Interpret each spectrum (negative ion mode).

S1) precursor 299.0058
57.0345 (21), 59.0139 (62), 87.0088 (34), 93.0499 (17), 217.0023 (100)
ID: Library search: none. No formula scored well. The spectrum may be mixed. Retention time: 3.1 min. Collision energy 30.

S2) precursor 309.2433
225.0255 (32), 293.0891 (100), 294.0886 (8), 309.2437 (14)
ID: Tentative composition C19H33O3-. Another ion of the same compound would help confirm this. Much of the strong signal is not assigned to this ion. The spectrum may be mixed. Retention time: 2.2 min. Collision energy 30.

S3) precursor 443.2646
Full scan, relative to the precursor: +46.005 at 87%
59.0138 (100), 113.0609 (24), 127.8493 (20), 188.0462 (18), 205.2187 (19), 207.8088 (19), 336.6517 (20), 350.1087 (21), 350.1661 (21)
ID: Tentative composition C23H39O8-. Retention time: 4.9 min. Collision energy 30.

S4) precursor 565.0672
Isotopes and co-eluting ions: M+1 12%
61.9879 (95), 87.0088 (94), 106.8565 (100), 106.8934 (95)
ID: Reads as inorganic or metal-containing ion. Confidence 0.65. Retention time: 2.5 min. Collision energy 30.

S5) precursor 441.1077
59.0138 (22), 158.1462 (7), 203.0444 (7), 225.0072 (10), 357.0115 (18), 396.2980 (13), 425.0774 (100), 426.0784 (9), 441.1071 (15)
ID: Tentative composition C20H18ClN6O4-. A better scan would help confirm this. Confidence 0.70. The spectrum may be mixed. Retention time: 3.5 min. Collision energy 30.
Ranked candidates for C20H18N6O4 [M+Cl]-: CC(=O)OCCN(CCC#N)c1ccc(N=Nc2ccc([N+](=O)[O-])cc2C#N)cc1: 29%; other: 71%
Fragment ions: 59.0138: C2H3O2-; 225.0072: C9H6ClN2O3-; 425.0774: C19H14ClN6O4-; 441.1071: precursor

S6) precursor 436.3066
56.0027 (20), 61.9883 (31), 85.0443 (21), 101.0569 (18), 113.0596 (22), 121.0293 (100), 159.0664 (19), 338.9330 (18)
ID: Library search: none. Tentative formulas, best first: C25H42NO5-, score 0.55. Under C25H42NO5-: peaks explained: 159.0664 C7H11O4-, 121.0293 C7H5O2-. Retention time: 3.3 min. Collision energy 30.

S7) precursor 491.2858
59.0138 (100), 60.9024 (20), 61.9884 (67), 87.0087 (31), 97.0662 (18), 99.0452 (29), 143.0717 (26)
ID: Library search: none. No formula scored well. The spectrum may be mixed. Retention time: 4.9 min. Collision energy 30.

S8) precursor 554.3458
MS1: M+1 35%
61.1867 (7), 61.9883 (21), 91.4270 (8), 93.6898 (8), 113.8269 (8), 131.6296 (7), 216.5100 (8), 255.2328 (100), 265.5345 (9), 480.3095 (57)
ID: Tentative composition C26H53NO9P-. Confidence 0.70. Retention time: 3.1 min. Collision energy 30.
Fragment ions: 255.2328: C16H31O2-; 480.3095: C23H47NO7P-

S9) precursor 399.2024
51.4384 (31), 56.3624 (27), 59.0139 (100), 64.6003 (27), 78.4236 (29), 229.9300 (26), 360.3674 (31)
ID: Tentative composition C20H31O8-. A better scan would help confirm this. Much of the strong signal is not assigned to this ion. The spectrum may be mixed. Retention time: 2.7 min. Collision energy 30.

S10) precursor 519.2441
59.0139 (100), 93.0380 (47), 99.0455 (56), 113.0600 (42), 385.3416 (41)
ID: Tentative composition C24H39O12-. Confidence 0.67. The spectrum may be mixed. Retention time: 3.3 min. Collision energy 30.
Fragment ions: 59.0139: C2H3O2-; 99.0455: C5H7O2-; 113.0600: C6H9O2-

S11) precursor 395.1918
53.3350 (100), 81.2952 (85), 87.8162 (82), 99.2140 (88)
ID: Tentative composition C17H31O10-. Another ion of the same compound would help confirm this. The spectrum may be mixed. Retention time: 4.4 min. Collision energy 30.

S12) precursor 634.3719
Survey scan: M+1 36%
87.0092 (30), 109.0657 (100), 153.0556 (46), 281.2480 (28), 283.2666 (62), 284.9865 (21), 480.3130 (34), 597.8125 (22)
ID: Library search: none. No formula scored well. Retention time: 4.0 min. Collision energy 30.

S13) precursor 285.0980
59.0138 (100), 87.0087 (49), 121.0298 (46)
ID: Tentative composition C13H17O7-. Another ion of the same compound would help confirm this. Confidence 0.79. The spectrum may be mixed. Retention time: 4.3 min. Collision energy 30.
Fragment ions: 59.0138: C2H3O2-; 87.0087: C3H3O3-; 121.0298: C7H5O2-

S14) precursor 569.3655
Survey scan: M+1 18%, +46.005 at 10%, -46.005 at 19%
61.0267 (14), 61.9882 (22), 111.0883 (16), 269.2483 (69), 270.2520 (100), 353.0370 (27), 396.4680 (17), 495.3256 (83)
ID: Tentative composition C27H55NO9P-. The selected precursor is its M+1 isotope peak. Retention time: 3.5 min. Collision energy 30.

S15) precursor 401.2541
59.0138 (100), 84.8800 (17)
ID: Tentative composition C21H37O7-. Another ion of the same compound would help confirm this. Confidence 0.87. The spectrum may be mixed. Retention time: 2.9 min. Collision energy 30.
Fragment ions: 59.0138: C2H3O2-

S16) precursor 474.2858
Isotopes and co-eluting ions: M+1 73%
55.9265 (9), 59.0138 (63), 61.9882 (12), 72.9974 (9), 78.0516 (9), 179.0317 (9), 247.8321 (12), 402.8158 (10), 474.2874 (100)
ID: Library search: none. No formula scored well. Retention time: 3.5 min. Collision energy 30.

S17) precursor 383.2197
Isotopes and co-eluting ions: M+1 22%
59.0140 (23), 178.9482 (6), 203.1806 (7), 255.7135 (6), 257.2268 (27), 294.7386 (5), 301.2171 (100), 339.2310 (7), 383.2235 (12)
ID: Tentative composition C24H31O4-. Confidence 0.71. Retention time: 3.6 min. Collision energy 30.
Fragment ions: 59.0140: C2H3O2-; 203.1806: C15H23-; 301.2171: C20H29O2-; 383.2235: precursor

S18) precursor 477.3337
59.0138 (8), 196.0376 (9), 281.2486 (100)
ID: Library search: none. Tentative formulas, best first: C25H50O6P-, score 0.69; C27H45N2O5-, score 0.19. Top candidate: [M-H]- of C25H51O6P. Under C25H50O6P-: fragment formulas: 281.2486 C18H33O2-, 59.0138 C2H3O2-. The spectrum may be mixed. Retention time: 3.4 min. Collision energy 30.

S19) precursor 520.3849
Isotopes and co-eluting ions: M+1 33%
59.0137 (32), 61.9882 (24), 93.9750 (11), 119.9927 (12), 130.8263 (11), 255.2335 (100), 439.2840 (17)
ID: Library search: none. Tentative formulas, best first: C27H54NO8-, score 0.80. Under C27H54NO8-: fragments: 255.2335 C16H31O2-, 59.0137 C2H3O2-. Retention time: 2.9 min. Collision energy 30.

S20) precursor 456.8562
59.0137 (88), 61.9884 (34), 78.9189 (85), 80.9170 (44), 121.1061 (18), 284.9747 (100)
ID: Reads as inorganic or metal-containing ion. Confidence 0.80. The spectrum may be mixed. Retention time: 3.0 min. Collision energy 30.

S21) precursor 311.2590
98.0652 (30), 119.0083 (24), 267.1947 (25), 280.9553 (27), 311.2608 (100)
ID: The ion is C19H35O3-. A better scan would help confirm this. The spectrum may be mixed. Retention time: 2.2 min. Collision energy 30.

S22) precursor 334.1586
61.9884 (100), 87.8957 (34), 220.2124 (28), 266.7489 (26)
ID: Tentative composition C15H25O8-. The selected precursor is its M+1 isotope peak. Retention time: 4.9 min. Collision energy 30.

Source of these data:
Sample origin: Caenorhabditis elegans
Mass spectrometer: Thermo Orbitrap ID-X Tribrid
Sample metadata: genotype: osm-8(dr170) mutant; material: whole worms (day 1 adults); medium: NGM plates with OP50, 51 mM NaCl; method: negative mode lipidomics, C18; time: day 1 adult; sample source: C.Elegans tissue
Project: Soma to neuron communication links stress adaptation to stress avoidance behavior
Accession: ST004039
